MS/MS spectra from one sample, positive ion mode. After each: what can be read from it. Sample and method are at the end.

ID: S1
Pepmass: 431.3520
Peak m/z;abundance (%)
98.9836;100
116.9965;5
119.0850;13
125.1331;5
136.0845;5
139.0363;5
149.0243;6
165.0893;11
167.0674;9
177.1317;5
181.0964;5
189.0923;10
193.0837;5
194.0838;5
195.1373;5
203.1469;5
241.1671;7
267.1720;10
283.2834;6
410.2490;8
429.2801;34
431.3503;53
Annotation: Best ion formula, uncertain: C28H47O3+. This scan alone may not settle the call. Some main peaks are unassigned, so the spectrum may be mixed. Eluted at 552 s.

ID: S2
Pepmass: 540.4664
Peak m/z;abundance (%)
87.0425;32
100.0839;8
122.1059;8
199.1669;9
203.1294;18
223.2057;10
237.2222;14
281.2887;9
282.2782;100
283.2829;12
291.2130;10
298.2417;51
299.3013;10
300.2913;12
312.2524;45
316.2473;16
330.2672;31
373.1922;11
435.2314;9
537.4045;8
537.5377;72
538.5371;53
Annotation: No formula scored well. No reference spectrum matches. Eluted at 558 s.

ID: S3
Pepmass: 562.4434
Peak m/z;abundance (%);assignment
125.0794;5;
144.0497;5;
205.1131;5;
281.2950;17;
282.2794;100;C18H36NO+
283.2841;16;
299.3087;23;
309.3313;8;
310.3112;80;C20H40NO+
311.3080;7;
327.3369;6;
515.3140;6;
516.3232;6;
543.4759;7;
553.1914;6;
559.3773;58;
559.4679;6;
559.5249;15;
559.8734;7;
560.3308;5;
560.3873;30;
562.4434;37;C32H61NNaO5+ precursor
Annotation: Tentatively CC(C)CCCCCCCCCCCC(=O)OC(CCCCCCCCCC(C)C)CC(=O)NCC(=O)O or a related isomer (C32H61NO5, [M+Na]+). Another ion of the same compound would help confirm this. Eluted at 559 s.

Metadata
Organism or sample type: Homo sapiens
MS platform: maXis impact HD
Material: stool (fecal swab)
Method: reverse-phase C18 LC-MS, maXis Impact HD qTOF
Extract: 90% ethanol-water
Project: American Gut Phase 1 - Metabolomics
Tags: human, stool, fecal, metabolome
Repository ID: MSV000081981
